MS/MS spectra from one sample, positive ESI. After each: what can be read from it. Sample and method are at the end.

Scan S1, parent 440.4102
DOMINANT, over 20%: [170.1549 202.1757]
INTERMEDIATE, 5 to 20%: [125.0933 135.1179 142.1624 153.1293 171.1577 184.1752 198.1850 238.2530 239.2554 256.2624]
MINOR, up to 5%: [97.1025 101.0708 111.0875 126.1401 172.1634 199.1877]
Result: Tentatively the lipid Cer 27:1;O2 (C27H53NO3, [M+H]+). RT = 8.5 min

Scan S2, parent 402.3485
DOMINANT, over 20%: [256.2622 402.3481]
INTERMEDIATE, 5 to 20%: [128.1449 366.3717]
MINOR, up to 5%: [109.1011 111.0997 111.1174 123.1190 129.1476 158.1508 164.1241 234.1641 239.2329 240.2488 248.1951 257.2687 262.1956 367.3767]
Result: Mass differences fit HCl to 366.3717. Small ions: 128.1449 C8H18N+, 111.1174 C8H15+. Tentative formulas, best first: C23H49NO2P+ (45% of fragment height). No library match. RT = 8.6 min

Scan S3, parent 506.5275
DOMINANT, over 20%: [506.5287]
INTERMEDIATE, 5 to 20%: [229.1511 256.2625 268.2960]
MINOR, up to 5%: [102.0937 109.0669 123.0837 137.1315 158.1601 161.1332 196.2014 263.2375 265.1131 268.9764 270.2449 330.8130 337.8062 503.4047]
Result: Peaks explained: 263.2375 C18H31O+, 256.2625 C16H34NO+, 161.1332 C12H17+. Likely formula C34H67NO ([M+H]+, ion C34H68NO+). RT = 8.4 min

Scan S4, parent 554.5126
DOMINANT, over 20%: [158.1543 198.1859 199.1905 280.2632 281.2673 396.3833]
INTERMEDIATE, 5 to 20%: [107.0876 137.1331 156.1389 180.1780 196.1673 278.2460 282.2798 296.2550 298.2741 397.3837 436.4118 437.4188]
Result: Fragment formulas: 396.3833 C25H50NO2+, 280.2632 C18H34NO+, 198.1859 C12H24NO+, 158.1543 C9H20NO+. Likely formula C34H67NO4 ([M+H]+, ion C34H68NO4+). RT = 8.3 min

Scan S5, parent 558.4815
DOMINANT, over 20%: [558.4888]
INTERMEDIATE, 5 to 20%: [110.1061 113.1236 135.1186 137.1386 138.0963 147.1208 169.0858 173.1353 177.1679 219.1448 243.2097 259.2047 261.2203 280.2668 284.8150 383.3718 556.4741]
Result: Best ion formula, uncertain: C34H65NNaO3+. This ion alone may not settle the call. RT = 8.8 min

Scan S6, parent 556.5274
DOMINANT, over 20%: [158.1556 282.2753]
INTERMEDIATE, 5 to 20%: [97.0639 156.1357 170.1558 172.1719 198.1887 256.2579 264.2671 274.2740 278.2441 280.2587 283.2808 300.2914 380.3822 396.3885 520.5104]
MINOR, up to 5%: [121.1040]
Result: Mass differences fit 2 H2O to 520.5104. Best ion formula, uncertain: C34H70NO4+. Some main peaks are unassigned, so the spectrum may be mixed. RT = 8.5 min

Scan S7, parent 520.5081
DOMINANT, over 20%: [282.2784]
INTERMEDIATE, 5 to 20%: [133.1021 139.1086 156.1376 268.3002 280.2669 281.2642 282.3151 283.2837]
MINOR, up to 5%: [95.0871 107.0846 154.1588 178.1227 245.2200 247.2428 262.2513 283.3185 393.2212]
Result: Fragment formulas: 282.3151 C19H40N+, 282.2784 C18H36NO+. Best ion formula, uncertain: C34H66NO2+. RT = 8.8 min

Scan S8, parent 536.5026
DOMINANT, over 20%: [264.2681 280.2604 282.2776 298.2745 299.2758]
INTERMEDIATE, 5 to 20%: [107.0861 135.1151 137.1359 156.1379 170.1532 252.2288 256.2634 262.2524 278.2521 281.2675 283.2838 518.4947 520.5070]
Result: Likely formula C34H65NO3 ([M+H]+, ion C34H66NO3+). RT = 8.7 min

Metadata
Sample origin: Bacillus subtilis
Acquired on: maXis
Study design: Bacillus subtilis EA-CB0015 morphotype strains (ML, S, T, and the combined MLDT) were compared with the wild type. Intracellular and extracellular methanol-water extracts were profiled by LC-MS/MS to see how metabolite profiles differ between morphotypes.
Sample metadata: run type: standard; strain: EA-CB0015
Title: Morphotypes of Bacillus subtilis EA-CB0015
